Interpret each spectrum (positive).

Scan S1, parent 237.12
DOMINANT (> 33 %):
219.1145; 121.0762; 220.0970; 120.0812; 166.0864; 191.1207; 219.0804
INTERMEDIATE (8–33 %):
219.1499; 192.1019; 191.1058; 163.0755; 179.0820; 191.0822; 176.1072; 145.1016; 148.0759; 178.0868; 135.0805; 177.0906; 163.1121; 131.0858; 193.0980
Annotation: Small ions: 163.1121 C11H15O+. No formula scored well. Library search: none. Elutes at 150 s.

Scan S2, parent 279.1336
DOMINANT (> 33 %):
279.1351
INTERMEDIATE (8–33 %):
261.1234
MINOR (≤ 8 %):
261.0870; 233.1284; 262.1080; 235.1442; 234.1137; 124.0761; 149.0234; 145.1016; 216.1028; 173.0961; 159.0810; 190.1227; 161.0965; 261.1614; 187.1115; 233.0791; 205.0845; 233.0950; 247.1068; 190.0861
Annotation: Small ions: 124.0761 C7H10NO+. No formula scored well. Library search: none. Elutes at 141 s.

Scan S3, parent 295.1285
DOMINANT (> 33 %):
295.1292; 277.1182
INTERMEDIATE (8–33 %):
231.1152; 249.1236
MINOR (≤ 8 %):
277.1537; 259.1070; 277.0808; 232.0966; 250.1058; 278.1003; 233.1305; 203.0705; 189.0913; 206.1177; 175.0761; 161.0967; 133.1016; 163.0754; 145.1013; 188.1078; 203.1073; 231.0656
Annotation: Small ions: 133.1016 C10H13+. No formula scored well. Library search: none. Elutes at 148 s.

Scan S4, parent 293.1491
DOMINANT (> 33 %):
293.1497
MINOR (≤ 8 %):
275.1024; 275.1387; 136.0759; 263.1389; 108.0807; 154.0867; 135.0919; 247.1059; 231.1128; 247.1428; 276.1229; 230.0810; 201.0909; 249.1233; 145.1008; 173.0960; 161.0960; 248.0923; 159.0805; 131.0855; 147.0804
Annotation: Small ions: 154.0867 C8H12NO2+, 136.0759 C8H10NO+, 135.0919 C8H11N2+, 131.0855 C10H11+, 108.0807 C7H10N+. Commonly read as 136.0759 (tyrosine immonium), though other structures fit. No formula scored well. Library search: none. Elutes at 142 s.

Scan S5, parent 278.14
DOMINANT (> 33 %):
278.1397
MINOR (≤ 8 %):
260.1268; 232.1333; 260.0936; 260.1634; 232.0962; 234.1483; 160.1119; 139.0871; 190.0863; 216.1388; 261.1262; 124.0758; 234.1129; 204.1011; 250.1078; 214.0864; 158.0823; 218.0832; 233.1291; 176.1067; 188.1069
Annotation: Small ions: 160.1119 C11H14N+, 139.0871 C7H11N2O+, 124.0758 C7H10NO+. No formula scored well. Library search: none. Elutes at 147 s.

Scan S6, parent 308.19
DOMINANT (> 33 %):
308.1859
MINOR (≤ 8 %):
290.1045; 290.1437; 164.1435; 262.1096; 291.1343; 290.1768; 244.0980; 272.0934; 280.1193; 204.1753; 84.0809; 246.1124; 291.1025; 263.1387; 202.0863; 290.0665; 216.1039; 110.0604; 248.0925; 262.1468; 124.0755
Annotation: Small ions: 164.1435 C11H18N+, 84.0809 C5H10N+. Commonly read as 84.0809 (lysine or pipecolate immonium), though other structures fit. No formula scored well. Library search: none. Elutes at 150 s.

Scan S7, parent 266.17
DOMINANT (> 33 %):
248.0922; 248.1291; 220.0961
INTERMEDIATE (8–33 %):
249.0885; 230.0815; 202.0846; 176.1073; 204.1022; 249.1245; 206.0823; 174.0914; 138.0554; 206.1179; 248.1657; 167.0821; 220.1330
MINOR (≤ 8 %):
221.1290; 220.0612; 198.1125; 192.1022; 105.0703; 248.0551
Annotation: No formula scored well. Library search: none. Elutes at 145 s.

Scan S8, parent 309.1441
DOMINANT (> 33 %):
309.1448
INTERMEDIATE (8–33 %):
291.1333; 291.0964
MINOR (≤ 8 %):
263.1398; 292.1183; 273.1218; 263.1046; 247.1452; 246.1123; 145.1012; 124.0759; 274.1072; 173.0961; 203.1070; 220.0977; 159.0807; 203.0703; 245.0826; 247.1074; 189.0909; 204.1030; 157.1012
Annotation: Small ions: 124.0759 C7H10NO+. No formula scored well. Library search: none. Elutes at 150 s.

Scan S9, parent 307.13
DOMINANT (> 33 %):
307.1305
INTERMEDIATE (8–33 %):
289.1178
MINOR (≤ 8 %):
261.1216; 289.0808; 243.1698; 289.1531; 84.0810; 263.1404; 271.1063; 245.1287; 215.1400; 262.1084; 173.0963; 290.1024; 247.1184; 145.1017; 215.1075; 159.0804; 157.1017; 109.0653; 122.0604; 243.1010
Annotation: Small ions: 122.0604 C7H8NO+, 109.0653 C7H9O+, 84.0810 C5H10N+. Commonly read as 84.0810 (lysine or pipecolate immonium), though other structures fit. No formula scored well. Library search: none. Elutes at 146 s.

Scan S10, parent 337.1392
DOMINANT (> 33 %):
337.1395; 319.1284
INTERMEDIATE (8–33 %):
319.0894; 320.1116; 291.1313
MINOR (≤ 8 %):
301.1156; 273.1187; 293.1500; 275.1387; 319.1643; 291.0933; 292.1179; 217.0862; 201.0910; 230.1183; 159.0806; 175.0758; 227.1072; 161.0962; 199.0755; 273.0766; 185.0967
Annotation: No formula scored well. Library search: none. Elutes at 145 s.

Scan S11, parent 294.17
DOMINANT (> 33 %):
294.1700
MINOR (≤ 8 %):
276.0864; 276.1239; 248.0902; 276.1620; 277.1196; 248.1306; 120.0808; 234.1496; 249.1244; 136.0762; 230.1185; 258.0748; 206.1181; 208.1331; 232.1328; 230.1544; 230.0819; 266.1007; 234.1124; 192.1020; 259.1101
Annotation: Small ions: 136.0762 C8H10NO+, 120.0808 C8H10N+. Commonly read as 136.0762 (tyrosine immonium), 120.0808 (phenylalanine immonium), though other structures fit. No formula scored well. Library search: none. Elutes at 143 s.

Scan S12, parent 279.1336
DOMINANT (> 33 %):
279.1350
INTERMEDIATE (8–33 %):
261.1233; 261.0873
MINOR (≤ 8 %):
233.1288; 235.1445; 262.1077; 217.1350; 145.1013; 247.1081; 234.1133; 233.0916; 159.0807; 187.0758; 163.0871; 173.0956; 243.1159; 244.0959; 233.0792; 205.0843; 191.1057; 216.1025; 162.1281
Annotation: Small ions: 162.1281 C11H16N+. No formula scored well. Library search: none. Elutes at 147 s.

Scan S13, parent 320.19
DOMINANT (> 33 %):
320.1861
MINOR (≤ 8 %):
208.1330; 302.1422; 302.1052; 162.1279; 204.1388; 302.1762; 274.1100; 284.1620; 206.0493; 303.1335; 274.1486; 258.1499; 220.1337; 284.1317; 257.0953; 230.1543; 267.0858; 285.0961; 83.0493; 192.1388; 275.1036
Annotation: Small ions: 162.1279 C11H16N+, 83.0493 C5H7O+. No formula scored well. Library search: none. Elutes at 147 s.

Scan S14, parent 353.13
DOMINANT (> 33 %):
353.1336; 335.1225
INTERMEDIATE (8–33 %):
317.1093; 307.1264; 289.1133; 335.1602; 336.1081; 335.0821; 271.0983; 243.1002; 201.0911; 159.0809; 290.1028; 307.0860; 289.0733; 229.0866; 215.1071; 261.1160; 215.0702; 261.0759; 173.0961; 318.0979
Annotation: Probably not a sample metabolite as such: calcium adduct ion, CaC11H27N3O5S+. Estimated probability 0.66. Elutes at 143 s.

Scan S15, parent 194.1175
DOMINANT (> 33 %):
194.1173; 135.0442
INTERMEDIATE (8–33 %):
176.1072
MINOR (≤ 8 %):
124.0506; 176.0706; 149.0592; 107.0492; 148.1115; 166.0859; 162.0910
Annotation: Small ions: 124.0506 C5H6N3O+, 107.0492 C7H7O+. No formula scored well. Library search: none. Elutes at 143 s.

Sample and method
Source given for the study: environmental samples
Instrument: Q Exactive
Sample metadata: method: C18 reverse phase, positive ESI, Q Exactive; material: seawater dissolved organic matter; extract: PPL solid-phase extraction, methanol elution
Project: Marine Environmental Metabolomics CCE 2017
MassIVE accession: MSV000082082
